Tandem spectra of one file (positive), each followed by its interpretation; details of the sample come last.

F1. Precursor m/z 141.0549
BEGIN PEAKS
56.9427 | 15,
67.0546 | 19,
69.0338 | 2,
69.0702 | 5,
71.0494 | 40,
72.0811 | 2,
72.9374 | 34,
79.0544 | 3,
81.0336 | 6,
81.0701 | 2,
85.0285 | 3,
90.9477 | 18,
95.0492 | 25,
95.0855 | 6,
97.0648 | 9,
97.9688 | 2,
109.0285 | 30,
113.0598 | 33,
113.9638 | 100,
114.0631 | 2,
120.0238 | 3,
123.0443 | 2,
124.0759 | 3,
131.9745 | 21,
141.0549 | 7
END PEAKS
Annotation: Composition C7H9O3+; not identified further. Some main peaks are unassigned, so the spectrum may be mixed. tR 28 s.

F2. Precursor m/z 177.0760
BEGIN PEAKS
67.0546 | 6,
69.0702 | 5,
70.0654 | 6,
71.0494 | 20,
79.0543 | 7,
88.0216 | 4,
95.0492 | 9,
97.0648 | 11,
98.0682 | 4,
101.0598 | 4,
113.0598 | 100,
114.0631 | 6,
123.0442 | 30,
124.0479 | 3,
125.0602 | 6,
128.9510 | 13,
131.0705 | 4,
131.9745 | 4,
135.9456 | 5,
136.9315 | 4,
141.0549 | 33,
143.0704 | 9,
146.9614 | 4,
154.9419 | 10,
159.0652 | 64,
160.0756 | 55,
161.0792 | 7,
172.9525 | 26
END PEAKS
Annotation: Ion C7H13O5+, likely [M+H]+ of C7H12O5; structure open. tR 29 s.
Assigned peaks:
159.0652 C7H11O4+ (H2O lost)
141.0549 C7H9O3+ (2 H2O lost)
123.0442 C7H7O2+ (3 H2O lost)
113.0598 C6H9O2+ (CH2O2 + H2O lost)
101.0598 C5H9O2+ (C2H4O3 lost)
97.0648 C6H9O+ (CH4O4 lost)
95.0492 C6H7O+ (CH6O4 lost)
79.0543 C6H7+ (CH6O5 lost)
71.0494 C4H7O+
69.0702 C5H9+
67.0546 C5H7+

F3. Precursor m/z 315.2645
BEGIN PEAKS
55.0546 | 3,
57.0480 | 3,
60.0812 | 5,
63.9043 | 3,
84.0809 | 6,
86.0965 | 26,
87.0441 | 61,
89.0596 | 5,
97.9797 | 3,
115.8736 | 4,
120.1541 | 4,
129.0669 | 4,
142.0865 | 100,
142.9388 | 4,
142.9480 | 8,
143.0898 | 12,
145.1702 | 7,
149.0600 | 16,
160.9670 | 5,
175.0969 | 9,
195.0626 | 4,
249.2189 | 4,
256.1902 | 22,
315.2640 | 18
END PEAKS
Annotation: Tentative composition C17H35N2O3+. tR 87 s.
Assigned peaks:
315.2640 C17H35N2O3+ precursor
256.1902 C14H26NO3+ (C3H9N lost)
149.0600 C9H9O2+
145.1702 C8H21N2+
142.0865 C7H12NO2+
87.0441 C4H7O2+
86.0965 C5H12N+
84.0809 C5H10N+
60.0812 C3H10N+

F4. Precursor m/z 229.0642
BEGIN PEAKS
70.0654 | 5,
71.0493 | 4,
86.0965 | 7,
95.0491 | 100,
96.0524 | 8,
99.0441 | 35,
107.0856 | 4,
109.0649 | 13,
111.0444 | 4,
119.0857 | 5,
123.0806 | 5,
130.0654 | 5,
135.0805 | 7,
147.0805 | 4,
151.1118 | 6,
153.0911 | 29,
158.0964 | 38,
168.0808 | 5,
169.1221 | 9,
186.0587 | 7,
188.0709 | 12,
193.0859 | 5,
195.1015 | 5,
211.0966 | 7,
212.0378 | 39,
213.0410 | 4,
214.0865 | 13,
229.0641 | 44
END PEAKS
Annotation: Tentative composition C9H13N2O3S+. tR 128 s.
Assigned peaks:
229.0641 C9H13N2O3S+ precursor
212.0378 C9H10NO3S+ (NH3 lost)
186.0587 C8H12NO2S+ (HNCO lost)
153.0911 C9H13O2+ (N2OS lost)
135.0805 C9H11O+ (H2N2O2S lost)
130.0654 C9H8N+ (H5NO3S lost)
123.0806 C8H11O+
119.0857 C9H11+
111.0444 C6H7O2+
109.0649 C7H9O+
107.0856 C8H11+
99.0441 C5H7O2+
95.0491 C6H7O+
71.0493 C4H7O+
70.0654 C4H8N+

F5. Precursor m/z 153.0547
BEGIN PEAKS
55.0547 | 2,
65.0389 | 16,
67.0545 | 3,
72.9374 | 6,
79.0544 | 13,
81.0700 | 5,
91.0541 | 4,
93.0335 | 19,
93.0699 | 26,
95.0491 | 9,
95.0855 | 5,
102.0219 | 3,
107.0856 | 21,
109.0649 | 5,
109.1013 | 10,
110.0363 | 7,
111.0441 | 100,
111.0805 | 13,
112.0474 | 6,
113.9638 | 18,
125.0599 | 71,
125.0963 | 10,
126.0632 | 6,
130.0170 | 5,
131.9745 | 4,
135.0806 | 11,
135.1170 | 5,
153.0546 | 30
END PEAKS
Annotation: Ion C8H9O3+, likely [M+H]+ of C8H8O3; structure open. tR 148 s.
Assigned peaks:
153.0546 C8H9O3+ precursor
125.0599 C7H9O2+ (CO lost)
111.0441 C6H7O2+ (C2H2O lost)
109.0649 C7H9O+ (CO2 lost)
95.0491 C6H7O+ (C2H2O2 lost)
93.0335 C6H5O+ (C2H4O2 lost)
91.0541 C7H7+ (CH2O3 lost)
81.0700 C6H9+ (C2O3 lost)
79.0544 C6H7+ (C2H2O3 lost)
65.0389 C5H5+ (C3H4O3 lost)
Chance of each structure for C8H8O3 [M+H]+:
Vanillin, COc1cc(C=O)ccc1O: 0.10
something else: 0.90

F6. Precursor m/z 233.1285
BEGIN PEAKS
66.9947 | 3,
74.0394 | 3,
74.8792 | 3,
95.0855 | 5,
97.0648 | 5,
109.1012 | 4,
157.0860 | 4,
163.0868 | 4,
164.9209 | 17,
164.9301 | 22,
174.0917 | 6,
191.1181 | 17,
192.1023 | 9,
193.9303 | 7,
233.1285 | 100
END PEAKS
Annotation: Tentative composition C13H17N2O2+. This scan alone may not settle the call. tR 263 s.

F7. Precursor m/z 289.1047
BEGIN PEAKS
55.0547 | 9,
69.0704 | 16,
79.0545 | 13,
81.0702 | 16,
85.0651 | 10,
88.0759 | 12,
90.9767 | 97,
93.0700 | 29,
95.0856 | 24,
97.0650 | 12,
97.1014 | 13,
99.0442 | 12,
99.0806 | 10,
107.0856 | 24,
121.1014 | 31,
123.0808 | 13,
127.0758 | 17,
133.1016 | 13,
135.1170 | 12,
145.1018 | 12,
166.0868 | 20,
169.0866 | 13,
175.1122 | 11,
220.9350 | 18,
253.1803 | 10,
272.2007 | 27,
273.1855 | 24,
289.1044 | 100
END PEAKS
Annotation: Low-mass fragments fit 166.0868 C9H12NO2+, 135.1170 C10H15+, 133.1016 C10H13+, 127.0758 C7H11O2+, 123.0808 C8H11O+, 121.1014 C9H13+, 107.0856 C8H11+, 99.0806 C6H11O+, 99.0442 C5H7O2+, 97.1014 C7H13+, 97.0650 C6H9O+, 95.0856 C7H11+, 93.0700 C7H9+, 88.0759 C4H10NO+, 85.0651 C5H9O+, 81.0702 C6H9+, 79.0545 C6H7+, 69.0704 C5H9+, 55.0547 C4H7+. No formula scored well. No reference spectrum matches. tR 265 s.

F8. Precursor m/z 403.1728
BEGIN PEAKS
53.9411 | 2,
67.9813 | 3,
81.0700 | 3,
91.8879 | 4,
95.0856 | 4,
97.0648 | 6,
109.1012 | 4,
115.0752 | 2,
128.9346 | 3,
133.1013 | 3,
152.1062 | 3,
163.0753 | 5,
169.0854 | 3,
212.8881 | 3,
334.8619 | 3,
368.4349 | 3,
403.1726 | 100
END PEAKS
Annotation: Tentative composition C20H28NaO7+. tR 279 s.
Assigned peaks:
403.1726 C20H28NaO7+ precursor
169.0854 C9H13O3+
163.0753 C10H11O2+
133.1013 C10H13+
115.0752 C6H11O2+
109.1012 C8H13+
97.0648 C6H9O+
95.0856 C7H11+
81.0700 C6H9+
